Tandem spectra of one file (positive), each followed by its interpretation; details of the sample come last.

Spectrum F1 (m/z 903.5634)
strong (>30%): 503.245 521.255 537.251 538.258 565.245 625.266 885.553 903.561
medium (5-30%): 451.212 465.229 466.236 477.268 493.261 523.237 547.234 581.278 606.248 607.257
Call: Ion C55H75N4O7+, likely [M+H]+ of C55H74N4O7; structure open. Class: Tetrapyrroles and derivatives. RT = 737 s.
Ranked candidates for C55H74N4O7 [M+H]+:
C=Cc1c(C)c2cc3nc(c4c5nc(cc6[nH]c(cc1[nH]2)c(C)c6CC)C(C)=C5C(=O)OC4(O)C(=O)OC)C(CCC(=O)OCC=C(C)CCCC(C)CCCC(C)CCCC(C)C)C3C: 42%
not listed: 58%
Annotated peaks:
903.561: precursor
885.553: C55H73N4O6+ (loss of H2O)
625.266: C35H37N4O7+
607.257: C35H35N4O6+
565.245: C33H33N4O5+
547.234: C33H31N4O4+
538.258: C34H36NO5+
537.251: C32H33N4O4+
493.261: C31H33N4O2+

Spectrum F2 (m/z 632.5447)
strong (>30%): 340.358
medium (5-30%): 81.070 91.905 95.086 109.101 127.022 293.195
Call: Tentative formulas, best first: C40H74NO2S+ (score 0.67, explains 71%). Assuming C40H74NO2S+: fragments: 340.358 C22H46NO+, 293.195 C18H29OS+, 127.022 C6H7OS+, 109.101 C8H13+, 95.086 C7H11+, 81.070 C6H9+. RT = 739 s

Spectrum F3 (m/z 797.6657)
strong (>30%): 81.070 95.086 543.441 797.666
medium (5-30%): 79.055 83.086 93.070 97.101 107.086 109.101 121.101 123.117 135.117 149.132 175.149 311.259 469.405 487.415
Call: Ion formula probably C51H89O6+. RT = 744 s.
Annotated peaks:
797.666: precursor
543.441: C35H59O4+
487.415: C32H55O3+
469.405: C32H53O2+
311.259: C19H35O3+
175.149: C13H19+
149.132: C11H17+
135.117: C10H15+
123.117: C9H15+
121.101: C9H13+
109.101: C8H13+
107.086: C8H11+
97.101: C7H13+
95.086: C7H11+
93.070: C7H9+
83.086: C6H11+
81.070: C6H9+
79.055: C6H7+

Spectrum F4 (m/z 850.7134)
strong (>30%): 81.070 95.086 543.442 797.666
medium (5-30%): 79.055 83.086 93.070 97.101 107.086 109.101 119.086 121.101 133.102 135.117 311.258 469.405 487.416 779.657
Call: Low-mass fragments fit 135.117 C10H15+, 133.102 C10H13+, 121.101 C9H13+, 119.086 C9H11+, 109.101 C8H13+, 107.086 C8H11+, 97.101 C7H13+, 95.086 C7H11+, 93.070 C7H9+, 83.086 C6H11+, 81.070 C6H9+, 79.055 C6H7+. RT = 750 s

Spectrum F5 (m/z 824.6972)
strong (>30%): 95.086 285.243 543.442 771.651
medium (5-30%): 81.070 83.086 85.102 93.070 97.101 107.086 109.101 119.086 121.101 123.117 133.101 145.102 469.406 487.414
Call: Low-mass fragments fit 145.102 C11H13+, 133.101 C10H13+, 123.117 C9H15+, 121.101 C9H13+, 119.086 C9H11+, 109.101 C8H13+, 107.086 C8H11+, 97.101 C7H13+, 95.086 C7H11+, 93.070 C7H9+, 85.102 C6H13+, 83.086 C6H11+, 81.070 C6H9+. RT = 752 s

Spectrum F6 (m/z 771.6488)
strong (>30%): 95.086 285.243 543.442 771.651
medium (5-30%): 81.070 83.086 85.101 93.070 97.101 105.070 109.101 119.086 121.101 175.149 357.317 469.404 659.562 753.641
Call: Ion formula probably C49H87O6+. RT = 752 s.
Annotated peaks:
771.651: precursor
753.641: C49H85O5+ (loss of H2O)
659.562: C42H75O5+ (loss of C7H12O)
543.442: C35H59O4+
469.404: C32H53O2+
357.317: C25H41O+
285.243: C17H33O3+
175.149: C13H19+
121.101: C9H13+
119.086: C9H11+
109.101: C8H13+
105.070: C8H9+
97.101: C7H13+
95.086: C7H11+
93.070: C7H9+
85.101: C6H13+
83.086: C6H11+
81.070: C6H9+

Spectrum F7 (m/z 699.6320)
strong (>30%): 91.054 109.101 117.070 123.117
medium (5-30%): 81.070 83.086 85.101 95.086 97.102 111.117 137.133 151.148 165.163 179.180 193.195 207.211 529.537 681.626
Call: Low-mass fragments fit 165.163 C12H21+, 151.148 C11H19+, 137.133 C10H17+, 123.117 C9H15+, 117.070 C9H9+, 111.117 C8H15+, 109.101 C8H13+, 97.102 C7H13+, 95.086 C7H11+, 91.054 C7H7+, 85.101 C6H13+, 83.086 C6H11+, 81.070 C6H9+. RT = 763 s

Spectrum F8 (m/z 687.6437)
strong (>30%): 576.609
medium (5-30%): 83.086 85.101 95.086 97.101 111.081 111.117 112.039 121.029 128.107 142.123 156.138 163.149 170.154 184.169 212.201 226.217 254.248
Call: Low-mass fragments fit 170.154 C10H20NO+, 163.149 C12H19+, 156.138 C9H18NO+, 142.123 C8H16NO+, 128.107 C7H14NO+, 112.039 C5H6NO2+, 111.117 C8H15+, 111.081 C7H11O+, 97.101 C7H13+, 95.086 C7H11+, 85.101 C6H13+, 83.086 C6H11+. Tentative formulas, best first: C41H87N2O3S+ (score 0.22, explains 100%). RT = 764 s

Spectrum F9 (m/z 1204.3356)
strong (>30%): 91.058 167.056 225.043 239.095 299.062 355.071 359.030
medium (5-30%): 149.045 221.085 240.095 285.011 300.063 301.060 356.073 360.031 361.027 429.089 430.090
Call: Reads as siloxane background ion. RT = 765 s

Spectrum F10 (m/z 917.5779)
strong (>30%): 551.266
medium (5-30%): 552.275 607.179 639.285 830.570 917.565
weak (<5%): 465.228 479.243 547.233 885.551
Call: Ion formula probably C56H77N4O7+. RT = 772 s.
Ranked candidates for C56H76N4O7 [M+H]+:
C=Cc1c(C)c2cc3nc(c4c5nc(cc6[nH]c(cc1[nH]2)c(C)c6CC)C(C)=C5C(=O)OC4(OC)C(=O)OC)C(CCC(=O)OCC=C(C)CCCC(C)CCCC(C)CCCC(C)C)C3C: 11%
C=Cc1c2[nH]c(c1C)C=C1N=C(C(=C(O)C(=O)OC)C3=NC(=CC4=NC(=C2)C(C)=C4CC)C(C)=C3C(=O)OC)C(CCC(=O)OCC=C(C)CCCC(C)CCCC(C)CCCC(C)C)C1C: 6%
not listed: 83%
Annotated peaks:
885.551: C55H73N4O6+ (loss of CH4O)
552.275: C35H38NO5+
551.266: C33H35N4O4+
547.233: C33H31N4O4+

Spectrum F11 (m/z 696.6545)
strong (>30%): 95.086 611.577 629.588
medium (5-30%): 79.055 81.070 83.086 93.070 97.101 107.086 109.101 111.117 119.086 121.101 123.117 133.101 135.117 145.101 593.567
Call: Ion C43H86NO5+, likely [M+NH4]+ of C43H82O5; structure open. RT = 772 s.
Annotated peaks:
629.588: C42H77O3+ (loss of CH9NO2)
611.577: C42H75O2+ (loss of CH11NO3)
593.567: C42H73O+ (loss of CH13NO4)
145.101: C11H13+
135.117: C10H15+
133.101: C10H13+
123.117: C9H15+
121.101: C9H13+
119.086: C9H11+
111.117: C8H15+
109.101: C8H13+
107.086: C8H11+
97.101: C7H13+
95.086: C7H11+
93.070: C7H9+
83.086: C6H11+
81.070: C6H9+
79.055: C6H7+

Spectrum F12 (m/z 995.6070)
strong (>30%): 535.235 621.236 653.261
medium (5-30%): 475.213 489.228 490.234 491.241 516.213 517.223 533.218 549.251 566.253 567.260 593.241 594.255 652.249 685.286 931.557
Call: Not annotated. RT = 787 s

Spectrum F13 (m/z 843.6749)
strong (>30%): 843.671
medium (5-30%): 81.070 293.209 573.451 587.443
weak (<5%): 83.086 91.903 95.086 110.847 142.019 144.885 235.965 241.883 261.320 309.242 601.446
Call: Low-mass fragments fit 95.086 C7H11+, 83.086 C6H11+, 81.070 C6H9+. RT = 792 s

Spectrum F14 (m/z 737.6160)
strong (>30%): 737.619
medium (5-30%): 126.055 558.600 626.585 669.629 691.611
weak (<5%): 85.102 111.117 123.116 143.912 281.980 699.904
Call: Losses from the precursor: CH2O2 to 691.611. Low-mass fragments fit 126.055 C6H8NO2+, 111.117 C8H15+, 85.102 C6H13+. RT = 793 s

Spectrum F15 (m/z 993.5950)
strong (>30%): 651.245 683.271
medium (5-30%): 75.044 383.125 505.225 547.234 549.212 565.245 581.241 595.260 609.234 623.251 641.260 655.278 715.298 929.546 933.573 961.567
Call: Losses from the precursor: CH4O to 961.567. Low-mass fragments fit 75.044 C3H7O2+. RT = 798 s

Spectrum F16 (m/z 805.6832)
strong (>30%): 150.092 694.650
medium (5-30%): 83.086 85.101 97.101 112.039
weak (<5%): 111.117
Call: Low-mass fragments fit 150.092 C9H12NO+, 112.039 C5H6NO2+, 97.101 C7H13+, 85.101 C6H13+, 83.086 C6H11+. RT = 805 s

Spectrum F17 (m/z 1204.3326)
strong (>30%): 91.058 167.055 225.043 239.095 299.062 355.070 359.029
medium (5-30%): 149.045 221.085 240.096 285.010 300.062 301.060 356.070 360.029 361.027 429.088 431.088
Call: Reads as siloxane background ion. RT = 814 s

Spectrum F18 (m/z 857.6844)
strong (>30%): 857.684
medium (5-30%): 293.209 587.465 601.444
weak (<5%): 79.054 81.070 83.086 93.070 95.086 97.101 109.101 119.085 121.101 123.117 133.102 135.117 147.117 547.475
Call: Ion formula probably C51H94NaO8+. RT = 816 s.
Annotated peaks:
857.684: precursor
601.444: C35H62NaO6+
587.465: C35H64NaO5+
547.475: C35H63O4+
293.209: C16H30NaO3+
147.117: C11H15+
135.117: C10H15+
133.102: C10H13+
123.117: C9H15+
121.101: C9H13+
119.085: C9H11+
109.101: C8H13+
97.101: C7H13+
95.086: C7H11+
93.070: C7H9+
83.086: C6H11+
81.070: C6H9+
79.054: C6H7+

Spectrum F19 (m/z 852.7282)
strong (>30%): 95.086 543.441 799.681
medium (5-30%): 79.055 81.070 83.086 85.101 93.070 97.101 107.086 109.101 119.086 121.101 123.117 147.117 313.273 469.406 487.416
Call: Ion formula probably C51H98NO8+. RT = 818 s.
Annotated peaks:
799.681: C51H91O6+ (loss of 2 H2O + NH3)
313.273: C19H37O3+
147.117: C11H15+
123.117: C9H15+
121.101: C9H13+
119.086: C9H11+
109.101: C8H13+
107.086: C8H11+
97.101: C7H13+
95.086: C7H11+
93.070: C7H9+
85.101: C6H13+
83.086: C6H11+
81.070: C6H9+
79.055: C6H7+

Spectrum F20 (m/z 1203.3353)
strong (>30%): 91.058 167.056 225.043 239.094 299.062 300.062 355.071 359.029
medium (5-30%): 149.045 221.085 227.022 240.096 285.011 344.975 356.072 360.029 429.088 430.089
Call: Reads as siloxane background ion. RT = 819 s

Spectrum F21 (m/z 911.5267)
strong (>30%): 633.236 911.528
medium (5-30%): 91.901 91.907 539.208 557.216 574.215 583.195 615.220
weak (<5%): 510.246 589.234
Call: Ion C54H72N4NaO7+, likely [M+Na]+ of C54H72N4O7; structure open. RT = 819 s

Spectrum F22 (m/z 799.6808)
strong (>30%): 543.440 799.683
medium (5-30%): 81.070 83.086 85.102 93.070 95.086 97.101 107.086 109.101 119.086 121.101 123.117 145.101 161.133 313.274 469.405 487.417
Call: Ion formula probably C51H91O6+. RT = 820 s.
Annotated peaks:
799.683: precursor
543.440: C35H59O4+
487.417: C32H55O3+
469.405: C32H53O2+
313.274: C19H37O3+
161.133: C12H17+
145.101: C11H13+
123.117: C9H15+
121.101: C9H13+
119.086: C9H11+
109.101: C8H13+
107.086: C8H11+
97.101: C7H13+
95.086: C7H11+
93.070: C7H9+
85.102: C6H13+
83.086: C6H11+
81.070: C6H9+

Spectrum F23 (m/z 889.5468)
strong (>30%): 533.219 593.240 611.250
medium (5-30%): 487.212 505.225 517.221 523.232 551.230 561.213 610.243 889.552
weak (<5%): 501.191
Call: Ion C54H73N4O7+, likely [M+H]+ of C54H72N4O7; structure open. RT = 820 s.
Annotated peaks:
889.552: precursor
611.250: C34H35N4O7+
593.240: C34H33N4O6+
561.213: C33H29N4O5+
551.230: C32H31N4O5+
533.219: C32H29N4O4+

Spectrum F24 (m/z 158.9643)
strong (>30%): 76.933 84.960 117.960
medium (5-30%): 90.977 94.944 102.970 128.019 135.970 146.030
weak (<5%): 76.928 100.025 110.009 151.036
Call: Reads as inorganic or metal-containing ion. RT = 825 s

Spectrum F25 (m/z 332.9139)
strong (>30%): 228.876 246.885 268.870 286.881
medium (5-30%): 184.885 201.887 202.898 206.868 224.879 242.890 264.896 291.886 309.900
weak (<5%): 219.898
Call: Reads as inorganic or metal-containing ion. RT = 826 s

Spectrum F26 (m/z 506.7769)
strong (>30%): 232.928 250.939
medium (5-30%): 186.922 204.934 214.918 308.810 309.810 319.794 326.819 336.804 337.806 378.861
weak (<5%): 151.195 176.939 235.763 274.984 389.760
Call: Reads as inorganic or metal-containing ion. RT = 829 s

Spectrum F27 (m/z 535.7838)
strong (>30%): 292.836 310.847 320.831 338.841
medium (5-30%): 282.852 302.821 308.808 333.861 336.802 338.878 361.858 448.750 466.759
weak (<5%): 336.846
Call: Reads as inorganic or metal-containing ion. RT = 832 s

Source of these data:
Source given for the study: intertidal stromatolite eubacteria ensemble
Instrument: Q Exactive
Preparation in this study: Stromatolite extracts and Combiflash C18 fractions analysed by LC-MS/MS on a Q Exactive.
Setting: intertidal pool
Project: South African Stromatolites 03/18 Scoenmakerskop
